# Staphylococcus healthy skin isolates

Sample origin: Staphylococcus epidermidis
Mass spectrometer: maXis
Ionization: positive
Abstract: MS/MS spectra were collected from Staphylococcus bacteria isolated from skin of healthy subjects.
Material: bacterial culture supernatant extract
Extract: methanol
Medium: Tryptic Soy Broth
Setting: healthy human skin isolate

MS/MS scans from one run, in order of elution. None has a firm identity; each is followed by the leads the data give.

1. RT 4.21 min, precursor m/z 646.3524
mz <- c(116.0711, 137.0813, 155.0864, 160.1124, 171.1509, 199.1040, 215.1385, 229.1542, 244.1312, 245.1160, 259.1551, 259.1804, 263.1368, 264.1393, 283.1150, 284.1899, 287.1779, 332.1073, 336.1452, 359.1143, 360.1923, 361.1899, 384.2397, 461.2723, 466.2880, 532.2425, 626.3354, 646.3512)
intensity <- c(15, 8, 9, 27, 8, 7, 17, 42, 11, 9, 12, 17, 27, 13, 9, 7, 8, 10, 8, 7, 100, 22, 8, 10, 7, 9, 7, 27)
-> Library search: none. No confident formula. Small ions: 171.1509 C9H19N2O+, 116.0711 C5H10NO2+.

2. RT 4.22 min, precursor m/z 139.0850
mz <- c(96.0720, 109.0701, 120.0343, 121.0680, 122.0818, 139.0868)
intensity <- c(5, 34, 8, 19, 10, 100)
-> Ion formula probably C7H11N2O+. This scan alone may not settle the call.

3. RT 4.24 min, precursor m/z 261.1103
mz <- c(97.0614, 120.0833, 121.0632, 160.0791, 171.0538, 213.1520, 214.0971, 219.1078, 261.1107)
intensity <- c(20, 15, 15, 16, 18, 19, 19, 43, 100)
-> Ion formula probably C15H17O4+. This scan alone may not settle the call.

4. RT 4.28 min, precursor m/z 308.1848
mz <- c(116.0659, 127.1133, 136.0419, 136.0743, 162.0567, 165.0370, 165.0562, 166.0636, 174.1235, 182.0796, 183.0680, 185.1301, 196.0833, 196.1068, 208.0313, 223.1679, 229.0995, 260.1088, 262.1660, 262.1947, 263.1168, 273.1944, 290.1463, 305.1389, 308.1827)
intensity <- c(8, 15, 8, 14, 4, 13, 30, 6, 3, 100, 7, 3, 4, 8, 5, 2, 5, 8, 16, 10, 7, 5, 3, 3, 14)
label <- c(NA, "C8H15O+ (loss of C9H11NO3)", NA, "C8H10NO+ (loss of C9H16O3)", NA, NA, NA, "C12H8N+ (loss of C5H18O4)", NA, "C9H12NO3+ (loss of C8H14O)", NA, NA, NA, NA, NA, NA, NA, NA, NA, NA, NA, NA, NA, NA, "C17H26NO4+ (precursor)")
-> [M+H]+ of C17H25NO4; a weak lead is Tyr-C8:0, CCCCCCCC(=O)NC(Cc1ccc(O)cc1)C(=O)O or something close to it. (p = 0.51).
Structure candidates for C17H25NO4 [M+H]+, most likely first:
Tyr-C8:0, CCCCCCCC(=O)NC(Cc1ccc(O)cc1)C(=O)O 0.16
CCCCCCCC(=O)NC(Cc1ccccc1O)C(=O)O (in silico) 0.03
not listed 0.81

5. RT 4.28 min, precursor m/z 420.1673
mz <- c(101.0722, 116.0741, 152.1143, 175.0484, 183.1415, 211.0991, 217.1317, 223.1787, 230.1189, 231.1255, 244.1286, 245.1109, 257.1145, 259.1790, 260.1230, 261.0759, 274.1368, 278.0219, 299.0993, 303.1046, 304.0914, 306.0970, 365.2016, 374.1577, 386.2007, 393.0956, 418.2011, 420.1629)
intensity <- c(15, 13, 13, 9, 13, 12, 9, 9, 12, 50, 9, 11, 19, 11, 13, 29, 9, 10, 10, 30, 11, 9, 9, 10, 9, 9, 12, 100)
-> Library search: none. No confident formula. Small ions: 101.0722 C4H9N2O+.

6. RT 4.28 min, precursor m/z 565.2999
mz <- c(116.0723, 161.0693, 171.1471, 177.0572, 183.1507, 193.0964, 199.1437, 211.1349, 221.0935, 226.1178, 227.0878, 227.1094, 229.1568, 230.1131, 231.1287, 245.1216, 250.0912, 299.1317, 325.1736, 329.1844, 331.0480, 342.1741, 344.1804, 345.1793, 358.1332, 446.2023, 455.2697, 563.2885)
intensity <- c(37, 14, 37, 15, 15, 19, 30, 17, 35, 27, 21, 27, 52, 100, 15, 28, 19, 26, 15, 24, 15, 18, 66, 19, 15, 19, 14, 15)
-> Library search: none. No confident formula. Small ions: 116.0723 C5H10NO2+.

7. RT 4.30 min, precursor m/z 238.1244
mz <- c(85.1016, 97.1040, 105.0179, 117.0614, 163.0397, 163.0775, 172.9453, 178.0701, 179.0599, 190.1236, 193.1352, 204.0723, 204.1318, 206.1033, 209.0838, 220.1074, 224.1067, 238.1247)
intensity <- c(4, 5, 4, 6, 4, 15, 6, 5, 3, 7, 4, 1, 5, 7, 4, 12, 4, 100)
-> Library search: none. No confident formula. Neutral losses: C2H8NO4P to 97.1040. Small ions: 85.1016 C6H13+.

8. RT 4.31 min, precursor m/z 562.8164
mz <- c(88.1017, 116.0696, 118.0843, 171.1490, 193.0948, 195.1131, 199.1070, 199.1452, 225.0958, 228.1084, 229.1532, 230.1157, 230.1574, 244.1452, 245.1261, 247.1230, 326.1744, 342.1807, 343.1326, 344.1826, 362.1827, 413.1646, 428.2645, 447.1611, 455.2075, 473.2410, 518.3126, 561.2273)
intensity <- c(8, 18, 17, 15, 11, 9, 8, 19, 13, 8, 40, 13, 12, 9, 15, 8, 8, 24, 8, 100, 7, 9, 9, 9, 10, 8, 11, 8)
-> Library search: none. No confident formula. Small ions: 118.0843 C5H12NO2+, 116.0696 C5H10NO2+.

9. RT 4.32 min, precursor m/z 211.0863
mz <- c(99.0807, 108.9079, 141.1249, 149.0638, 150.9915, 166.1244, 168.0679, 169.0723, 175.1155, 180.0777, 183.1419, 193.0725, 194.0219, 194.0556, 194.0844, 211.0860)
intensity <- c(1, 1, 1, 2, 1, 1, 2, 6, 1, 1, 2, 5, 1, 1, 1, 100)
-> Ion formula C13H11N2O+; adduct and structure open. This scan alone may not settle the call.

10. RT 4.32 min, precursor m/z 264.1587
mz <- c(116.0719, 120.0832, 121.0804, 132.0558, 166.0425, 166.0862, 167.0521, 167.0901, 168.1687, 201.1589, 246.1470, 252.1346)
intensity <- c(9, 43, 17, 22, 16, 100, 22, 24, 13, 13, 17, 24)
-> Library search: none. No confident formula. Neutral losses: H2O to 246.1470. Small ions: 116.0719 C5H10NO2+.

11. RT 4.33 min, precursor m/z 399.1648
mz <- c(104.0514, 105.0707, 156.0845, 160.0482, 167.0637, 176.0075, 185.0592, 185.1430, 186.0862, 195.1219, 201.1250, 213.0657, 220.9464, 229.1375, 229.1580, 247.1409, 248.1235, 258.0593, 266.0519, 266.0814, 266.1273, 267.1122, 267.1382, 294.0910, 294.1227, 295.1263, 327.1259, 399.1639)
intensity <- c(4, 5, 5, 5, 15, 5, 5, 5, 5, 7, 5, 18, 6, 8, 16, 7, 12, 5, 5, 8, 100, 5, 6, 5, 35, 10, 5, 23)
label <- c(NA, "C8H9+", NA, NA, NA, NA, "C12H9O2+", NA, "C7H12N3O3+", NA, NA, "C12H9N2O2+ (loss of C8H14N2O3)", NA, NA, "C16H21O+ (loss of C4H2N4O4)", NA, NA, NA, NA, "C16H12NO3+ (loss of C4H11N3O2)", "C16H16N3O+ (loss of C4H7NO4)", "C16H15N2O2+ (loss of C4H8N2O3)", "C18H19O2+ (loss of C2H4N4O3)", NA, "C17H16N3O2+ (loss of C3H7NO3)", NA, NA, "C20H23N4O5+ (precursor)")
-> Likely formula C20H22N4O5 ([M+H]+, ion C20H23N4O5+). This scan alone may not settle the call. (p = 0.87).
Structure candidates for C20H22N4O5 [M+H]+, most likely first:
CC(C)C(NC(=O)c1cc2c(cn1)[nH]c1ccccc12)C(=O)NC(CO)C(=O)O (in silico) 0.18
not listed 0.82

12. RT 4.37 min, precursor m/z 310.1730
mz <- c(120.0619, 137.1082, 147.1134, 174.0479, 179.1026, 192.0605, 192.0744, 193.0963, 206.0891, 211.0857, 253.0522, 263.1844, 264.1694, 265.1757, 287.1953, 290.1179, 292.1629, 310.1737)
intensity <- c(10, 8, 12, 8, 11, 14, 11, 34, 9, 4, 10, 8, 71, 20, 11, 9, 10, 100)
label <- c(NA, "C8H13N2+ (loss of C7H11NO4)", "C6H15N2O2+ (loss of C9H9NO2)", NA, "C6H15N2O4+ (loss of C9H9N)", NA, "C9H10N3O2+ (loss of C6H14O2)", "C10H13N2O2+ (loss of C5H11NO2)", NA, "C13H11N2O+ (loss of C2H13NO3)", NA, NA, "C14H22N3O2+ (loss of CH2O2)", NA, NA, NA, "C15H22N3O3+ (loss of H2O)", "C15H24N3O4+ (precursor)")
-> Ion formula probably C15H24N3O4+. The call may need more than this one scan. (p = 0.60)

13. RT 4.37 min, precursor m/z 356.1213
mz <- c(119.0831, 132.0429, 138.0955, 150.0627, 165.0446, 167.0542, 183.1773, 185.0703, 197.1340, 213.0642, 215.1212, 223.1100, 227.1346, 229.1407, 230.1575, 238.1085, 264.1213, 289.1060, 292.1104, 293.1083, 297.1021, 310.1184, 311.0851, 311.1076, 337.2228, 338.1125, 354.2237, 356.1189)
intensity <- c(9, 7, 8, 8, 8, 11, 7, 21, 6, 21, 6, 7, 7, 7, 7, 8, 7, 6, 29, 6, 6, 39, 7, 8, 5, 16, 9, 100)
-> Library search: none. Formula candidates: C16H20F2N3O2S+ 0.34. Neutral losses: H2O to 338.1125, CH2O2 to 310.1184.

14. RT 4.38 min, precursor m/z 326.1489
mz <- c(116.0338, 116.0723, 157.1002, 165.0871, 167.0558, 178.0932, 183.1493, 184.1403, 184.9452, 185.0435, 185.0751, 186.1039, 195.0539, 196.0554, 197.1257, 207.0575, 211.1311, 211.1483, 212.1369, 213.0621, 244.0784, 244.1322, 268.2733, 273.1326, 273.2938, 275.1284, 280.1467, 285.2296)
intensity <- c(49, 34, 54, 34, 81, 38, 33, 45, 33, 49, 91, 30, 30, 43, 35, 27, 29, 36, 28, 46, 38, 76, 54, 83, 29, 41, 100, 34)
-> Ion formula probably C18H20N3O3+.

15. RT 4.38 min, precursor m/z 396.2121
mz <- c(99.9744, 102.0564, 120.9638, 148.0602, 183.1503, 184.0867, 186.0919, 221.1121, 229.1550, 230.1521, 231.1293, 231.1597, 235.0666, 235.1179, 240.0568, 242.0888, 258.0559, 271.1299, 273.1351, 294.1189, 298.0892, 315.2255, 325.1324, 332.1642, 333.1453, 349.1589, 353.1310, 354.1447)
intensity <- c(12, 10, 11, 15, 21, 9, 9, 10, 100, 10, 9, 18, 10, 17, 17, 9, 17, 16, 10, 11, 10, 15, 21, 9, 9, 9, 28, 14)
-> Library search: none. No confident formula. Small ions: 102.0564 C4H8NO2+.

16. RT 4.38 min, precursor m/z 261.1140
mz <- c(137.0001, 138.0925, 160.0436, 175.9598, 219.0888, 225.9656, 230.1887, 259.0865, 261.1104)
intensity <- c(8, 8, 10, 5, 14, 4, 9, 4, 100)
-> Ion formula probably C15H17O4+. This scan alone may not settle the call.

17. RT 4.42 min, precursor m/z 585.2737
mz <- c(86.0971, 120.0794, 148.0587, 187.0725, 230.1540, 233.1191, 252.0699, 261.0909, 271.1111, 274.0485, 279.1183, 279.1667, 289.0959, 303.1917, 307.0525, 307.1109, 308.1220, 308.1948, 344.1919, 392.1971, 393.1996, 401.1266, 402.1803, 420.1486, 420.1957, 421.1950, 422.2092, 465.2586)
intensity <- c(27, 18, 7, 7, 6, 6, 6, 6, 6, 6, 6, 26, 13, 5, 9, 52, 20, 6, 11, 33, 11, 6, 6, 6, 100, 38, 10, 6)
label <- c("C5H12N+", "C8H10N+", NA, "C7H11N2O4+", "C15H20NO+", NA, "C12H14NO3S+", NA, NA, NA, NA, NA, NA, NA, NA, NA, NA, "C16H26N3O3+", NA, NA, NA, "C19H21N4O4S+ (loss of C11H20O2)", NA, "C21H26NO6S+ (loss of C9H15N3)", NA, NA, NA, NA)
-> [M+H]+ of C30H40N4O6S; a weak lead is CSCCC(NC=O)C(=O)NC(CC(C)C)C(=O)NC(Cc1ccccc1)C(=O)NC(Cc1ccccc1)C(=O)O or something close to it. This scan alone may not settle the call. (p = 0.64).
Structure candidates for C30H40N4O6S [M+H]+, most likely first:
CSCCC(NC=O)C(=O)NC(CC(C)C)C(=O)NC(Cc1ccccc1)C(=O)NC(Cc1ccccc1)C(=O)O 0.64
not listed 0.36

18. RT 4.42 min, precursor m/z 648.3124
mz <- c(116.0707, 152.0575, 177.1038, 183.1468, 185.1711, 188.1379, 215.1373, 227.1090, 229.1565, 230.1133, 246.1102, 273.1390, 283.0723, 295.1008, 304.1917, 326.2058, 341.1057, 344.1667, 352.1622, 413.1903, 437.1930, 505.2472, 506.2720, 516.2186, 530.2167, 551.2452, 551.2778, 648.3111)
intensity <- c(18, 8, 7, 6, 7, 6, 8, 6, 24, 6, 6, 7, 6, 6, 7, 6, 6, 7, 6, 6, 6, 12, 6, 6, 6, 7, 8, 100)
label <- c("C5H10NO2+", "C5H6N5O+", "C10H13N2O+", NA, NA, "C8H18N3O2+", NA, NA, NA, NA, NA, NA, NA, NA, NA, NA, NA, NA, NA, NA, NA, NA, NA, NA, NA, NA, NA, "C31H43N7NaO7+ (precursor)")
-> Likely formula C31H43N7O7 ([M+Na]+, ion C31H43N7NaO7+). This ion alone may not settle the call. (p = 0.77)

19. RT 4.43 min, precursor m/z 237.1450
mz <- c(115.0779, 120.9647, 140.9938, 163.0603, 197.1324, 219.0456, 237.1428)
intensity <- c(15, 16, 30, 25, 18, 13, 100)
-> Ion formula probably C12H22NaO3+. This ion alone may not settle the call.
